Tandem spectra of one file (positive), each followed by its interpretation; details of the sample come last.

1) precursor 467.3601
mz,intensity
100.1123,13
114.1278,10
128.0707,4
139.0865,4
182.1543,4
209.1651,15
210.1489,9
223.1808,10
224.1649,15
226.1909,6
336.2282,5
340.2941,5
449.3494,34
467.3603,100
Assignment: C25H47N4O4+; most likely C25H46N4O4 as [M+H]+. No structure assigned. Likely class: Lactams. It comes off at 5.2 min.
Annotated peaks: m/z 100.1123 C6H14N+ | m/z 114.1278 C7H16N+ | m/z 128.0707 C6H10NO2+ | m/z 139.0865 C7H11N2O+ | m/z 182.1543 C11H20NO+ | m/z 209.1651 C12H21N2O+ | m/z 210.1489 C12H20NO2+ | m/z 223.1808 C13H23N2O+ | m/z 224.1649 C13H22NO2+ | m/z 226.1909 C12H24N3O+ | m/z 336.2282 C18H30N3O3+ loss of C7H17NO | m/z 449.3494 C25H45N4O3+ loss of H2O | m/z 467.3603 C25H47N4O4+ precursor

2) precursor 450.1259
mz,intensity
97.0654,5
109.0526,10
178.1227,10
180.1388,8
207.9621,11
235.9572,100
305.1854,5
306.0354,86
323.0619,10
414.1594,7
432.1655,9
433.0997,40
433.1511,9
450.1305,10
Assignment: Precursor loses NH3 to 433.0997. Low-mass fragments fit 97.0654 C6H9O+. Ranked ion formulas (unconfirmed): C21H25ClN3O4S+ (72% of fragment height). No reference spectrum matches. It comes off at 5.0 min.

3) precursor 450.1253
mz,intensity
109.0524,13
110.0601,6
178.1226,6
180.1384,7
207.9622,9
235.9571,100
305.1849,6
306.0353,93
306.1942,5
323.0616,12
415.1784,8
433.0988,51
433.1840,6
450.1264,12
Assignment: Precursor loses NH3 to 433.0988. Low-mass fragments fit 110.0601 C6H8NO+. Ranked ion formulas (unconfirmed): C21H25ClN3O4S+ (77% of fragment height). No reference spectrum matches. It comes off at 5.9 min.

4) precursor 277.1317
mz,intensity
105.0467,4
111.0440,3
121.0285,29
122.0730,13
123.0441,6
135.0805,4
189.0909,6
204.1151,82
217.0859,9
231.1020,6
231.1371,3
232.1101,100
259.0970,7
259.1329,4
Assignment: Likely calcium adduct ion: CaC9H23N3O4+. It comes off at 5.8 min.

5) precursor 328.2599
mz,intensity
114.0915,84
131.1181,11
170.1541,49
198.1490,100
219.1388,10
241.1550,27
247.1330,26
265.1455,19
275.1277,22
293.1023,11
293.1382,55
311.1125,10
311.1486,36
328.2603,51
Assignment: C17H34N3O3+; most likely C17H33N3O3 as [M+H]+. No structure assigned. It comes off at 5.4 min.
Annotated peaks: m/z 114.0915 C6H12NO+ | m/z 131.1181 C6H15N2O+ loss of C11H19NO2 | m/z 170.1541 C10H20NO+ loss of C7H14N2O2 | m/z 198.1490 C11H20NO2+ loss of C6H14N2O | m/z 241.1550 C12H21N2O3+ loss of C5H13N | m/z 328.2603 C17H34N3O3+ precursor

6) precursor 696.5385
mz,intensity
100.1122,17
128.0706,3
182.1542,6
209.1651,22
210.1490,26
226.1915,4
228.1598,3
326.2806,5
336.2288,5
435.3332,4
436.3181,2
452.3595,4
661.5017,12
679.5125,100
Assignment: [M+NH4]+ of C36H66N6O6; best candidate, uncertain: O=C1CCCCC(=O)NCCCCCCNC(=O)CCCCC(=O)NCCCCCCNC(=O)CCCCC(=O)NCCCCCCN1. It comes off at 5.5 min.
Possible structures for C36H66N6O6 [M+NH4]+ (probability): O=C1CCCCC(=O)NCCCCCCNC(=O)CCCCC(=O)NCCCCCCNC(=O)CCCCC(=O)NCCCCCCN1, p=57% | none of these, p=43%
Annotated peaks: m/z 100.1122 C6H14N+ | m/z 182.1542 C11H20NO+ | m/z 209.1651 C12H21N2O+ | m/z 210.1490 C12H20NO2+ | m/z 326.2806 C18H36N3O2+ | m/z 336.2288 C18H30N3O3+ | m/z 435.3332 C24H43N4O3+ | m/z 452.3595 C24H46N5O3+ | m/z 661.5017 C36H65N6O5+ loss of H2O + NH3 | m/z 679.5125 C36H67N6O6+ loss of NH3

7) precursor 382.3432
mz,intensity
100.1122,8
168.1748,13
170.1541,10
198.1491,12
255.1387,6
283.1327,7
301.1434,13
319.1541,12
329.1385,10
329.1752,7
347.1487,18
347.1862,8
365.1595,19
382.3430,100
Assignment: Low-mass fragments fit 170.1541 C10H20NO+, 168.1748 C11H22N+, 100.1122 C6H14N+. No formula scored well. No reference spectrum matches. It comes off at 5.8 min.

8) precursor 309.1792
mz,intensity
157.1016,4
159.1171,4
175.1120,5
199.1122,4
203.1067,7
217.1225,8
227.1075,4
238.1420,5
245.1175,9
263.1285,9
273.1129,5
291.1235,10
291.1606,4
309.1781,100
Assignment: C14H26N2NaO4+; most likely C14H26N2O4 as [M+Na]+. No structure assigned. Likely class: Carboxylic acids and derivatives. Another ion of the same compound would help confirm this. It comes off at 5.1 min.
Annotated peaks: m/z 157.1016 C12H13+ loss of C2H13N2NaO4 | m/z 159.1171 C12H15+ loss of C2H11N2NaO4 | m/z 175.1120 C12H15O+ loss of C2H11N2NaO3 | m/z 203.1067 C13H15O2+ loss of CH11N2NaO2 | m/z 217.1225 C14H17O2+ loss of H9N2NaO2 | m/z 238.1420 C11H21NNaO3+ loss of C3H5NO | m/z 309.1781 C14H26N2NaO4+ precursor

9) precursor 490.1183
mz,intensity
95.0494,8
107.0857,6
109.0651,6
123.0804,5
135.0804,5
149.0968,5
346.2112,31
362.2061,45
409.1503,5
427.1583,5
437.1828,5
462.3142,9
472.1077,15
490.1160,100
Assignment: Precursor loses H2O to 472.1077. Low-mass fragments fit 149.0968 C10H13O+, 135.0804 C9H11O+, 109.0651 C7H9O+, 107.0857 C8H11+, 95.0494 C6H7O+. No formula scored well. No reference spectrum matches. It comes off at 5.0 min.

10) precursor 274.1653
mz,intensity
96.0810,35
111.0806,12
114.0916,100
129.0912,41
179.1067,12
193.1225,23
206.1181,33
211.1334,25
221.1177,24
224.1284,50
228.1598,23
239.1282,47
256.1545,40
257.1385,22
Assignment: [M+H]+ of C13H23NO5; best candidate, uncertain: 6-[(6-methoxy-6-oxohexyl)amino]-6-oxohexanoic acid, COC(=O)CCCCCNC(=O)CCCCC(=O)O. Likely class: Fatty Acyls. It comes off at 5.0 min.
Possible structures for C13H23NO5 [M+H]+ (probability): 6-[(6-methoxy-6-oxohexyl)amino]-6-oxohexanoic acid, COC(=O)CCCCCNC(=O)CCCCC(=O)O, p=62% | none of these, p=38%
Annotated peaks: m/z 96.0810 C6H10N+ loss of C7H14O5 | m/z 111.0806 C7H11O+ loss of C6H13NO4 | m/z 114.0916 C6H12NO+ loss of C7H12O4 | m/z 129.0912 C7H13O2+ loss of C6H11NO3 | m/z 179.1067 C11H15O2+ loss of C2H9NO3 | m/z 193.1225 C12H17O2+ loss of CH7NO3 | m/z 206.1181 C12H16NO2+ loss of CH8O3 | m/z 211.1334 C12H19O3+ loss of CH5NO2 | m/z 221.1177 C13H17O3+ loss of 2 H2O + NH3 | m/z 224.1284 C12H18NO3+ loss of CH6O2 | m/z 228.1598 C12H22NO3+ loss of CH2O2 | m/z 239.1282 C13H19O4+ loss of H2O + NH3 | m/z 256.1545 C13H22NO4+ loss of H2O | m/z 257.1385 C13H21O5+ loss of NH3

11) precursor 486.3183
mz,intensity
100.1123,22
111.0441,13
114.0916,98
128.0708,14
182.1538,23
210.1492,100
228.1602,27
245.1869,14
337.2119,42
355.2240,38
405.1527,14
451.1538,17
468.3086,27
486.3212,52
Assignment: Precursor loses H2O to 468.3086. Low-mass fragments fit 128.0708 C6H10NO2+, 114.0916 C6H12NO+, 111.0441 C6H7O2+, 100.1123 C6H14N+. Ranked ion formulas (unconfirmed): C24H44N3O7+ (81% of fragment height). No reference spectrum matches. It comes off at 5.0 min.

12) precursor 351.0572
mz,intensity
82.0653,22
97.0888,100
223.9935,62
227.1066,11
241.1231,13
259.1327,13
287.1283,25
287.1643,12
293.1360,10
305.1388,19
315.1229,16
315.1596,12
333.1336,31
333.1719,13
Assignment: Low-mass fragments fit 82.0653 C5H8N+. No formula scored well. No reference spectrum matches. It comes off at 5.2 min.

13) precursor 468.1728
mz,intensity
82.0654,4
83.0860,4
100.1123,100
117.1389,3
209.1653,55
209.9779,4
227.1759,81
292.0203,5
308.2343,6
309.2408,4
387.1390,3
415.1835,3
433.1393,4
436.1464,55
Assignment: Precursor loses CH4O to 436.1464. Low-mass fragments fit 100.1123 C6H14N+. No formula scored well. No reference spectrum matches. It comes off at 5.3 min.

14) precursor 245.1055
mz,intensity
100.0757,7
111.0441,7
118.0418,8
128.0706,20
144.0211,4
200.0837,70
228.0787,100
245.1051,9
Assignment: Ion formula probably C11H18ClN2O2+. Another ion of the same compound would help confirm this. It comes off at 5.6 min.
Annotated peaks: m/z 100.0757 C5H10NO+ loss of C6H8ClNO | m/z 111.0441 C6H7O2+ loss of C5H11ClN2 | m/z 118.0418 C5H9ClN+ loss of C6H9NO2 | m/z 128.0706 C6H10NO2+ loss of C5H8ClN | m/z 144.0211 C6H7ClNO+ loss of C5H11NO | m/z 200.0837 C10H15ClNO+ loss of CH3NO | m/z 228.0787 C11H15ClNO2+ loss of NH3 | m/z 245.1051 C11H18ClN2O2+ precursor

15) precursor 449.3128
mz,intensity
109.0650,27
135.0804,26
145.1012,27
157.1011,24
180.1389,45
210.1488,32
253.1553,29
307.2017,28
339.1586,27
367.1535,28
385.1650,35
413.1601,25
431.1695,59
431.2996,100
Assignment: Low-mass fragments fit 157.1011 C12H13+, 145.1012 C11H13+, 135.0804 C9H11O+, 109.0650 C7H9O+. No formula scored well. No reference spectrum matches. It comes off at 5.5 min.

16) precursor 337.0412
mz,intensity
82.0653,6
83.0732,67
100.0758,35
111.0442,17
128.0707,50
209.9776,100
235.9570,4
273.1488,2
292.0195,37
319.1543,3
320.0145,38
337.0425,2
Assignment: Precursor loses NH3 to 320.0145, CH3NO to 292.0195. Ranked ion formulas (unconfirmed): C15H14ClN2O3S+ (83% of fragment height); C8H15N2NaO9P+ (83% of fragment height); C9H15ClN2NaO8+ (83% of fragment height). The first would be C15H13ClN2O3S as [M+H]+. If C15H14ClN2O3S+: fragment formulas: 320.0145 C15H11ClNO3S+, 292.0195 C14H11ClNO2S+, 209.9776 C9H5ClNOS+, 128.0707 C6H10NO2+, 111.0442 C6H7O2+, 100.0758 C5H10NO+, 82.0653 C5H8N+. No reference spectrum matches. It comes off at 5.7 min.

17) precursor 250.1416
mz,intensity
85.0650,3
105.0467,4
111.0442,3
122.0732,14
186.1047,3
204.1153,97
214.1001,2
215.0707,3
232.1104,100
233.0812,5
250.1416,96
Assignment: The ion is C12H21NNaO3+. Another ion of the same compound would help confirm this. Much of the strong signal is not assigned to this ion. It comes off at 5.7 min.

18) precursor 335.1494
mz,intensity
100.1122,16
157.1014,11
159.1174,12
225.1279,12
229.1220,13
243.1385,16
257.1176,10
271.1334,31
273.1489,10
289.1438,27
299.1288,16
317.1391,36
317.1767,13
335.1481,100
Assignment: C18H23O6+; most likely C18H22O6 as [M+H]+. No structure assigned. It comes off at 5.3 min.
Annotated peaks: m/z 157.1014 C12H13+ loss of C6H10O6 | m/z 159.1174 C12H15+ loss of C6H8O6 | m/z 225.1279 C16H17O+ loss of C2H6O5 | m/z 229.1220 C15H17O2+ loss of C3H6O4 | m/z 243.1385 C16H19O2+ loss of C2H4O4 | m/z 257.1176 C16H17O3+ loss of C2H6O3 | m/z 271.1334 C17H19O3+ loss of CH2O2 + H2O | m/z 273.1489 C17H21O3+ loss of CH2O3 | m/z 289.1438 C17H21O4+ loss of CH2O2 | m/z 299.1288 C18H19O4+ loss of 2 H2O | m/z 317.1391 C18H21O5+ loss of H2O | m/z 335.1481 C18H23O6+ precursor

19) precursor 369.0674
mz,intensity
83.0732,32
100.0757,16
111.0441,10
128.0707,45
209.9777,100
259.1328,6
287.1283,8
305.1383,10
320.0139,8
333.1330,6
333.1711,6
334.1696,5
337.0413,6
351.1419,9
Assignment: Low-mass fragments fit 128.0707 C6H10NO2+, 111.0441 C6H7O2+, 100.0757 C5H10NO+. Ranked ion formulas (unconfirmed): C16H18ClN2O4S+ (56% of fragment height). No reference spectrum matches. It comes off at 5.7 min.

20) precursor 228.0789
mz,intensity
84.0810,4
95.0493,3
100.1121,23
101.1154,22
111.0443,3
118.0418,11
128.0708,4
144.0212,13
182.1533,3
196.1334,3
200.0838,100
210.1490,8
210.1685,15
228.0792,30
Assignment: Ion formula probably C11H15ClNO2+. It comes off at 5.6 min.
Annotated peaks: m/z 118.0418 C5H9ClN+ loss of C6H6O2 | m/z 128.0708 C6H10NO2+ loss of C5H5Cl | m/z 144.0212 C6H7ClNO+ loss of C5H8O | m/z 200.0838 C10H15ClNO+ loss of CO | m/z 228.0792 C11H15ClNO2+ precursor

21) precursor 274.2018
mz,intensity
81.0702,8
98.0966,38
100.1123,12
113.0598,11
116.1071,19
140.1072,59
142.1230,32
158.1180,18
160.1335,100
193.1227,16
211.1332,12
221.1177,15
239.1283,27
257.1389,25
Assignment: Ion formula probably C14H28NO4+. The call may need more than this one scan. It comes off at 5.3 min.
Annotated peaks: m/z 81.0702 C6H9+ loss of C8H19NO4 | m/z 113.0598 C6H9O2+ loss of C8H19NO2 | m/z 158.1180 C8H16NO2+ loss of C6H12O2 | m/z 160.1335 C8H18NO2+ loss of C6H10O2 | m/z 193.1227 C12H17O2+ loss of C2H11NO2 | m/z 211.1332 C12H19O3+ loss of C2H9NO

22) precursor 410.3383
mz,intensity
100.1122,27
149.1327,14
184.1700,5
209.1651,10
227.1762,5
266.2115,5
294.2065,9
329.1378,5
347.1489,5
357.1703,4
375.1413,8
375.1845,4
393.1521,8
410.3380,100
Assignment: Ion formula probably C23H44N3O3+. It comes off at 5.7 min.
Annotated peaks: m/z 100.1122 C6H14N+ | m/z 149.1327 C11H17+ | m/z 184.1700 C11H22NO+ | m/z 209.1651 C12H21N2O+ | m/z 227.1762 C12H23N2O2+ loss of C11H21NO | m/z 266.2115 C16H28NO2+ loss of C7H16N2O | m/z 294.2065 C17H28NO3+ loss of C6H16N2 | m/z 410.3380 C23H44N3O3+ precursor

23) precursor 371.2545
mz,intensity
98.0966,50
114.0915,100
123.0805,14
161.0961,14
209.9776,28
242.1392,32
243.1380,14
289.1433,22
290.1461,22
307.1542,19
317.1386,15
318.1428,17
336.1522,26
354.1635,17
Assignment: Low-mass fragments fit 114.0915 C6H12NO+, 98.0966 C6H12N+. Ranked ion formulas (unconfirmed): C19H35N2O5+ (49% of fragment height). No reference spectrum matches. It comes off at 5.6 min.

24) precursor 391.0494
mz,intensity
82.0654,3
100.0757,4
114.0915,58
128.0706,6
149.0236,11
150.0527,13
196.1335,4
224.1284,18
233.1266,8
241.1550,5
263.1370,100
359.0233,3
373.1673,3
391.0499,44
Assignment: Low-mass fragments fit 128.0706 C6H10NO2+, 114.0915 C6H12NO+. No formula scored well. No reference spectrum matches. It comes off at 5.7 min.

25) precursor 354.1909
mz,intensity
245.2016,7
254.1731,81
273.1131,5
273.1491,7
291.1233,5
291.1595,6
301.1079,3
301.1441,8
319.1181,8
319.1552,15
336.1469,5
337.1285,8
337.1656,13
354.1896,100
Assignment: Ion formula probably C18H28NO6+. This scan alone may not settle the call. It comes off at 5.2 min.

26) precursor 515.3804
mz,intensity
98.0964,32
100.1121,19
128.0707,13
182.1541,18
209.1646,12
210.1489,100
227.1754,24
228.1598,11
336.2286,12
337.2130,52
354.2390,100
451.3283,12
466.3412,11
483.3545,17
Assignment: Precursor loses CH4O to 483.3545. Low-mass fragments fit 128.0707 C6H10NO2+, 100.1121 C6H14N+, 98.0964 C6H12N+. Ranked ion formulas (unconfirmed): C26H51N4O6+ (88% of fragment height). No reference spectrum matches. It comes off at 5.4 min.

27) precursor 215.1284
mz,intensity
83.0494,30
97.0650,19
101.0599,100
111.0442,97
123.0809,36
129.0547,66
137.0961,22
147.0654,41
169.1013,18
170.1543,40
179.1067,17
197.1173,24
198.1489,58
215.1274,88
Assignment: C11H19O4+; most likely C11H18O4 as [M+H]+. No structure assigned. It comes off at 5.3 min.
Annotated peaks: m/z 83.0494 C5H7O+ loss of C6H12O3 | m/z 97.0650 C6H9O+ loss of C5H10O3 | m/z 101.0599 C5H9O2+ loss of C6H10O2 | m/z 111.0442 C6H7O2+ loss of C5H12O2 | m/z 129.0547 C6H9O3+ loss of C5H10O | m/z 137.0961 C9H13O+ loss of C2H6O3 | m/z 147.0654 C6H11O4+ loss of C5H8 | m/z 179.1067 C11H15O2+ loss of 2 H2O | m/z 197.1173 C11H17O3+ loss of H2O | m/z 215.1274 C11H19O4+ precursor

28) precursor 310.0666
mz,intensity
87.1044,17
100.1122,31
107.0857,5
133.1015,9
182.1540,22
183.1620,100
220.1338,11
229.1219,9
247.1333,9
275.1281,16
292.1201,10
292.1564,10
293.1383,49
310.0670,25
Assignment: Low-mass fragments fit 107.0857 C8H11+, 100.1122 C6H14N+. No formula scored well. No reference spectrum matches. It comes off at 5.6 min.

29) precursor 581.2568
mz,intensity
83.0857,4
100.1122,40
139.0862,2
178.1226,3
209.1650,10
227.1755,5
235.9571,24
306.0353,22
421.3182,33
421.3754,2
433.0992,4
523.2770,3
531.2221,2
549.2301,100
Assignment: Precursor loses CH4O to 549.2301. Low-mass fragments fit 100.1122 C6H14N+. Ranked ion formulas (unconfirmed): C27H42N4O6PS+ (86% of fragment height). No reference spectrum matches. It comes off at 5.5 min.

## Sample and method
Source given for the study: environmental samples
MS platform: Q Exactive
Preparation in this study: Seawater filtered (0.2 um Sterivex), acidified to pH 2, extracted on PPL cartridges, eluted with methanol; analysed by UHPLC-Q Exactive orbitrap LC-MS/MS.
Study design: Marine dissolved organic matter was extracted from seawater at Ocean Station Papa during the EXPORTS 2018 cruise. Dark bioassay incubations were sampled at initial and stationary phases to track changes in organic matter composition and bacterioplankton. The design compares initial and final time points within incubation experiments.
Setting: dark incubation experiment
Extract: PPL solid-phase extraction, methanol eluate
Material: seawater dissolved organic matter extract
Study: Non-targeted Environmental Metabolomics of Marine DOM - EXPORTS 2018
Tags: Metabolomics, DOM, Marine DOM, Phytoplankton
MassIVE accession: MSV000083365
